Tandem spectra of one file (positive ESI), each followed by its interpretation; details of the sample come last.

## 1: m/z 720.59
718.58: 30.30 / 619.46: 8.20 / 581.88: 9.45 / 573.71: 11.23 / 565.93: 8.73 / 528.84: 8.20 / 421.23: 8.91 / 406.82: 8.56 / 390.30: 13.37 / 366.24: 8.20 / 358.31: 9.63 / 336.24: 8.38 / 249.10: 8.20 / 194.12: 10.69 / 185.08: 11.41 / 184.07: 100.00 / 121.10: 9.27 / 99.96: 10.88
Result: A weak lead: PC O-32:0, C40H82NO7P, [M+H]+. Estimated probability 0.58. tR 8.4 min.

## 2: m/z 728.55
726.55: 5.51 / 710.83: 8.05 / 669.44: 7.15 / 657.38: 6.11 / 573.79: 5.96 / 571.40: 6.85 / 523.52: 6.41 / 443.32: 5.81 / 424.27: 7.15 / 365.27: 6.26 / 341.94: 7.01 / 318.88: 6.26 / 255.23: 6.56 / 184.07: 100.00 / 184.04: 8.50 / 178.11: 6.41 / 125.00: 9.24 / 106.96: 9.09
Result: Best ion formula, uncertain: C41H79NO7P+. tR 8.9 min.

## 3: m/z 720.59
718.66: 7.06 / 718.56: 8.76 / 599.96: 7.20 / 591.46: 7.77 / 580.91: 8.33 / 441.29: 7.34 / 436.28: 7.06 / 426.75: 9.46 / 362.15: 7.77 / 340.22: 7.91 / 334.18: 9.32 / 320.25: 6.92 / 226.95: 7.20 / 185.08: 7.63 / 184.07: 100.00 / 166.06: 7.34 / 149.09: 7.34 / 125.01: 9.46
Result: Likely the lipid PC O-32:0 (C40H82NO7P, [M+H]+). Estimated probability 0.75. tR 8.3 min.

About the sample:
Species named by the depositors: Homo sapiens
Acquired on: maXis
Preparation in this study: Samples extracted with ethyl acetate or methanol; analysed by LC-MS/MS on a maXis qTOF instrument.
This injection: clinical group: cystic fibrosis; extract: ethyl acetate
Dataset: Lung cysticFibrosis tandemMS
Accession: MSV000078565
